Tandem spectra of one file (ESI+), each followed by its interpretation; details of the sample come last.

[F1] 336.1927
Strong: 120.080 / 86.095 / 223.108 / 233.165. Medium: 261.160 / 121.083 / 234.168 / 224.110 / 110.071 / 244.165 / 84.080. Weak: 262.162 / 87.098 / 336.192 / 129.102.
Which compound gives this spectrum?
Precursor loses C2H5NO2 to 261.160. [M+H]+ of C17H25N3O4; a weak lead is Leu-Phe-Gly, CC(C)CC(N)C(=O)NC(Cc1ccccc1)C(=O)NCC(=O)O or something close to it. Class: Polypeptides. Eluted at 113 s.
Chance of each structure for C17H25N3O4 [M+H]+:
  Leu-Phe-Gly, CC(C)CC(N)C(=O)NC(Cc1ccccc1)C(=O)NCC(=O)O, p=38%
  Ile-Phe-Gly, CCC(C)C(N)C(=O)NC(Cc1ccccc1)C(=O)NCC(=O)O, p=7%
  other, p=55%

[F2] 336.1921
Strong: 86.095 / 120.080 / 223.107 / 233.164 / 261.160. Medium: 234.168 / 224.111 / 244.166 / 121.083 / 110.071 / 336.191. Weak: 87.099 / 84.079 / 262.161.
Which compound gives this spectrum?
Precursor loses C2H5NO2 to 261.160. Assigned ions: 223.107 C11H15N2O3+, 120.080 C8H10N+, 86.095 C5H12N+. [M+H]+ of C17H25N3O4; a weak lead is Leu-Phe-Gly, CC(C)CC(N)C(=O)NC(Cc1ccccc1)C(=O)NCC(=O)O or something close to it. Class: Polypeptides. Eluted at 114 s.
Chance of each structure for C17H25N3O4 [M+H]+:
  Leu-Phe-Gly, CC(C)CC(N)C(=O)NC(Cc1ccccc1)C(=O)NCC(=O)O, p=38%
  Ile-Phe-Gly, CCC(C)C(N)C(=O)NC(Cc1ccccc1)C(=O)NCC(=O)O, p=7%
  other, p=55%

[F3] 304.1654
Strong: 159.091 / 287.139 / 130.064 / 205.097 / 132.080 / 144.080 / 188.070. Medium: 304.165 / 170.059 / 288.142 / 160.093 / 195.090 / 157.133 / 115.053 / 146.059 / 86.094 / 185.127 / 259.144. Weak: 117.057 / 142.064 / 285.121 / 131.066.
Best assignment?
Precursor loses NH3 to 287.139. [M+H]+ of C16H21N3O3; a weak lead is tryptophylvaline, CC(C)C(NC(=O)C(N)Cc1c[nH]c2ccccc12)C(=O)O or something close to it. Class: Carboxylic acids and derivatives. Eluted at 118 s.
Chance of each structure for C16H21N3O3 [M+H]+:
  tryptophylvaline, CC(C)C(NC(=O)C(N)Cc1c[nH]c2ccccc12)C(=O)O, p=57%
  Val-trp, CC(C)C(N)C(=O)NC(Cc1c[nH]c2ccccc12)C(=O)O, p=11%
  other, p=32%

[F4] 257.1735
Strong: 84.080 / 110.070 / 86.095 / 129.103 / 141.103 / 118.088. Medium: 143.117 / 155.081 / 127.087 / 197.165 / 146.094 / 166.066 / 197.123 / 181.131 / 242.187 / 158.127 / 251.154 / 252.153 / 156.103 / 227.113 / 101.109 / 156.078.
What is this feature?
Small ions: 86.095 C5H12N+, 84.080 C5H10N+. Commonly read as 86.095 (leucine or isoleucine immonium), 84.080 (lysine or pipecolate immonium), though other structures fit. Eluted at 118 s.

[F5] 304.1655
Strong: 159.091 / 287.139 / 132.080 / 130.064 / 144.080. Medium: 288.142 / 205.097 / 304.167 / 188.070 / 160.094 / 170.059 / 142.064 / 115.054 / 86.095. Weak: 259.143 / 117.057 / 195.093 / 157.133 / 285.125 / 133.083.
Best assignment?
Precursor loses NH3 to 287.139. [M+H]+ of C16H21N3O3; a weak lead is tryptophylvaline, CC(C)C(NC(=O)C(N)Cc1c[nH]c2ccccc12)C(=O)O or something close to it. Class: Carboxylic acids and derivatives. Eluted at 119 s.
Chance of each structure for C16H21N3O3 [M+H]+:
  tryptophylvaline, CC(C)C(NC(=O)C(N)Cc1c[nH]c2ccccc12)C(=O)O, p=57%
  Val-trp, CC(C)C(N)C(=O)NC(Cc1c[nH]c2ccccc12)C(=O)O, p=11%
  other, p=32%

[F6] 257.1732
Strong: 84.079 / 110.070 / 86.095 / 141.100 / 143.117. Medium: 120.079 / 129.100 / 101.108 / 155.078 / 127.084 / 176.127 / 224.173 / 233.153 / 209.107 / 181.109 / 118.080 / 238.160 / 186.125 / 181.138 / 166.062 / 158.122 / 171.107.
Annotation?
Small ions: 110.070 C5H8N3+, 86.095 C5H12N+, 84.079 C5H10N+. Commonly read as 110.070 (histidine immonium), 86.095 (leucine or isoleucine immonium), 84.079 (lysine or pipecolate immonium), though other structures fit. Eluted at 119 s.

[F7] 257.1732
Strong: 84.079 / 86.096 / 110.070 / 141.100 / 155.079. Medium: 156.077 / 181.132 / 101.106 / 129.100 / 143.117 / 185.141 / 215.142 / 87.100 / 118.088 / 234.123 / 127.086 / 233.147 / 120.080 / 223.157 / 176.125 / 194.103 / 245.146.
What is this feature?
Small ions: 120.080 C8H10N+, 101.106 C5H13N2+, 86.096 C5H12N+, 84.079 C5H10N+. Commonly read as 86.096 (leucine or isoleucine immonium), 84.079 (lysine or pipecolate immonium), though other structures fit. Eluted at 120 s.

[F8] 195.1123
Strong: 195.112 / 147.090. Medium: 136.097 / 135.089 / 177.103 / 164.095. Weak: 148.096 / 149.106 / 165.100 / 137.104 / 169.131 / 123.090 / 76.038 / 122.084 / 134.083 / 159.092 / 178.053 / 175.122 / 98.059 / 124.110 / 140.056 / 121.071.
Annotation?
Precursor loses CH2O to 165.100, CH2O2 to 149.106. The ion is C10H15N2O2+. A better scan would help confirm this. Eluted at 120 s.

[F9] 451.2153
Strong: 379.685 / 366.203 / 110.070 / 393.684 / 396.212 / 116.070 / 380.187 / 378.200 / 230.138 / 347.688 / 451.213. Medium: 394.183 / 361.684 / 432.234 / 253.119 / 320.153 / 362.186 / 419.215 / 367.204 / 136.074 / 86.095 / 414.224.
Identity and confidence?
Small ions: 116.070 C5H10NO2+, 110.070 C5H8N3+, 86.095 C5H12N+. Commonly read as 110.070 (histidine immonium), though other structures fit. Eluted at 121 s.

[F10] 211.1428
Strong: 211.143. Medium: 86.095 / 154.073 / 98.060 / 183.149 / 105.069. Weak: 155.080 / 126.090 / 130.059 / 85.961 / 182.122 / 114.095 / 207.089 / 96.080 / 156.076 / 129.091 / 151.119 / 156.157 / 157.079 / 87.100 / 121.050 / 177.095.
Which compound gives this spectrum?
Precursor loses C4H8 to 155.080. Tentative composition C11H19N2O2+. Eluted at 121 s.

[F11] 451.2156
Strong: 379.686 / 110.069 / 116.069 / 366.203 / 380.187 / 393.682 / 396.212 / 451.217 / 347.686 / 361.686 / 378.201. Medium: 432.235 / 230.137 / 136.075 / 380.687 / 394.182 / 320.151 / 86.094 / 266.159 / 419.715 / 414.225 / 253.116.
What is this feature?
Small ions: 116.069 C5H10NO2+. Eluted at 122 s.

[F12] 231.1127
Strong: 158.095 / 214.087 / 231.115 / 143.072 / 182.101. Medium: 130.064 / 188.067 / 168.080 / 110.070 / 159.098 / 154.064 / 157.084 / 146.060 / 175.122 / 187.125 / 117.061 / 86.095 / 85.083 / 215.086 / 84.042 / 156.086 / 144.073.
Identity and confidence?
C13H15N2O2+; most likely C13H14N2O2 as [M+H]+. No structure assigned. Eluted at 123 s.
Chance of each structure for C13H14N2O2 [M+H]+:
  Tetrahydroharman-3-carboxylic acid, CC1NC(C(=O)O)Cc2c1[nH]c1ccccc21, p=18%
  other, p=82%

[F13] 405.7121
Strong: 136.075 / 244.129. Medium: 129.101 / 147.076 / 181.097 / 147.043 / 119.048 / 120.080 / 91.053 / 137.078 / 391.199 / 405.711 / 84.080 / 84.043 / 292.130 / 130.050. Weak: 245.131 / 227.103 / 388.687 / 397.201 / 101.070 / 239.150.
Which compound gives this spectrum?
Small ions: 130.050 C5H8NO3+, 120.080 C8H10N+, 91.053 C7H7+, 84.080 C5H10N+. Eluted at 124 s.

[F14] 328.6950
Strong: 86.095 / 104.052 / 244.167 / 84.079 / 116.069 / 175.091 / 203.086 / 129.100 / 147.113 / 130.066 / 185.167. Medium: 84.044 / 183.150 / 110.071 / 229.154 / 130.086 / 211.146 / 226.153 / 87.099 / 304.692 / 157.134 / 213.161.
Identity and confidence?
Small ions: 116.069 C5H10NO2+, 86.095 C5H12N+, 84.079 C5H10N+, 84.044 C4H6NO+. Commonly read as 86.095 (leucine or isoleucine immonium), 84.079 (lysine or pipecolate immonium), 84.044 (glutamate or glutamine fragment), though other structures fit. Eluted at 124 s.

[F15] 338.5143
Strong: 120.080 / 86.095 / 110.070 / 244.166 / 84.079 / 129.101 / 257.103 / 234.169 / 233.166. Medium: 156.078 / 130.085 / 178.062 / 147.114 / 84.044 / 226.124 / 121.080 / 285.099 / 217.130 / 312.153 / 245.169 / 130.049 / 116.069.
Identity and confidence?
Small ions: 130.049 C5H8NO3+, 120.080 C8H10N+, 116.069 C5H10NO2+, 86.095 C5H12N+, 84.079 C5H10N+, 84.044 C4H6NO+. Commonly read as 120.080 (phenylalanine immonium), 86.095 (leucine or isoleucine immonium), 84.079 (lysine or pipecolate immonium), though other structures fit. Eluted at 124 s.

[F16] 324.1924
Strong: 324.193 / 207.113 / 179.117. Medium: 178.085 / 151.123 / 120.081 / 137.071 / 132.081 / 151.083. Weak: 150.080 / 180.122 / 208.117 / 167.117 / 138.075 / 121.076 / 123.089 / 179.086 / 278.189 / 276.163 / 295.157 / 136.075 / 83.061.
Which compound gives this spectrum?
Small ions: 151.123 C9H15N2+, 132.081 C9H10N+, 120.081 C8H10N+. Commonly read as 120.081 (phenylalanine immonium), though other structures fit. Formula candidates: C16H26N3O4+ (77% of fragment height). Eluted at 179 s.

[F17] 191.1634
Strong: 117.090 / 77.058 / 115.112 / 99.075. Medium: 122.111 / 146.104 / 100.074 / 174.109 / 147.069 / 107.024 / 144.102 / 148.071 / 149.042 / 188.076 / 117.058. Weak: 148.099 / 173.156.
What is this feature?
Assigned ions: 117.090 C6H13O2+, 115.112 C7H15O+, 77.058 C3H9O2+. C10H23O3+; most likely C10H22O3 as [M+H]+. No structure assigned. Eluted at 182 s.
Chance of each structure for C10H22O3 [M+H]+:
  1,1,1-triethoxybutane, CCCC(OCC)(OCC)OCC, p=9%
  1,1-diethoxy-4-methylpentan-2-ol, CCOC(OCC)C(O)CC(C)C, p=8%
  1-(1-butoxypropan-2-yloxy)propan-2-ol, CCCCOCC(C)OCC(C)O, p=4%
  CCCCOC(C)OCCC(C)O (in silico), p=4%
  other, p=75%

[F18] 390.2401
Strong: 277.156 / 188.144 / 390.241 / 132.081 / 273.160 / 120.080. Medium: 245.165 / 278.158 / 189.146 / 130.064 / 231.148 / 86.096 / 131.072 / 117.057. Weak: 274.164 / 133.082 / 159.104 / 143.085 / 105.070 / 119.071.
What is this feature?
Small ions: 132.081 C9H10N+, 130.064 C9H8N+, 120.080 C8H10N+, 86.096 C5H12N+. Commonly read as 120.080 (phenylalanine immonium), though other structures fit. Formula candidates: C19H37NO5P+ (90% of fragment height). Eluted at 184 s.

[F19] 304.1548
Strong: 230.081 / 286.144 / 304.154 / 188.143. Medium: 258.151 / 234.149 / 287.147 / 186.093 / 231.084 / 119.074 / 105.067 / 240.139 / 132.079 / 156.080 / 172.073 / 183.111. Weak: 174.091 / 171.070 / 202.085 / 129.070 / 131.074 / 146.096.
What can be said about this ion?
Precursor loses H2O to 286.144. Tentative composition C17H22NO4+. A better scan would help confirm this. Eluted at 184 s.
Chance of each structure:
  Hydromorphinol, CN1CCC23c4c5ccc(O)c4OC2C(O)CCC3(O)C1C5 as [M+H]+, p=10%
  CCCCOC=c1cc2c(cc1CC)=C(O)C(C(=O)O)=CN2 as [M+H]+, p=5%
  CCc1cc2c(cc1=COCC(C)C)NC=C(C(=O)O)C=2O as [M+H]+, p=4%
  Balfourodinium, COC1=C2CC(C(C)(C)O)[O+]=C2N(C)c2c(OC)cccc21 as [M]+, p=3%
  other, p=78%

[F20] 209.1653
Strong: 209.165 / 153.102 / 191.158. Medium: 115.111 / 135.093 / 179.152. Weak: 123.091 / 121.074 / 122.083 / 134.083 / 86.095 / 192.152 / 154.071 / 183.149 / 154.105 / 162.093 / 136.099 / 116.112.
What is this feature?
Precursor loses C4H8 to 153.102. Peaks explained: 153.102 C8H13N2O+, 123.091 C7H11N2+, 115.111 C7H15O+. C12H21N2O+; most likely C12H20N2O as [M+H]+. No structure assigned. Eluted at 184 s.
Chance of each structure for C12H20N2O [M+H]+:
  Cc1cc(N(C)CC(C)C)c(CO)cn1, p=9%
  [4-[butyl(methyl)amino]-6-methyl-3-pyridinyl]methanol, CCCCN(C)c1cc(C)ncc1CO, p=3%
  other, p=88%

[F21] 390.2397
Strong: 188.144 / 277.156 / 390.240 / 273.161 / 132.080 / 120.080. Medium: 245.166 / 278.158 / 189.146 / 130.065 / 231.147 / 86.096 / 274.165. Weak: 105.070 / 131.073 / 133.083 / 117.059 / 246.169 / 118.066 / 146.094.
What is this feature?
Main product ions: 231.147 C14H19N2O+, 132.080 C9H10N+, 130.065 C9H8N+, 120.080 C8H10N+. Tentative composition C21H32N3O4+. Eluted at 185 s.

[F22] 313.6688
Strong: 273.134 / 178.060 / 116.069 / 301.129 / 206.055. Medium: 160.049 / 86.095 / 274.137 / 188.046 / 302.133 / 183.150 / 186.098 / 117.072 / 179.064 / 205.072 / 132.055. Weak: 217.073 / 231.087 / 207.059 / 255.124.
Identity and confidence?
Small ions: 86.095 C5H12N+. Commonly read as 86.095 (leucine or isoleucine immonium), though other structures fit. Eluted at 188 s.

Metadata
Mass spectrometer: maXis 4G
Run type: blank
Data set: AMG Bloom Attack
Repository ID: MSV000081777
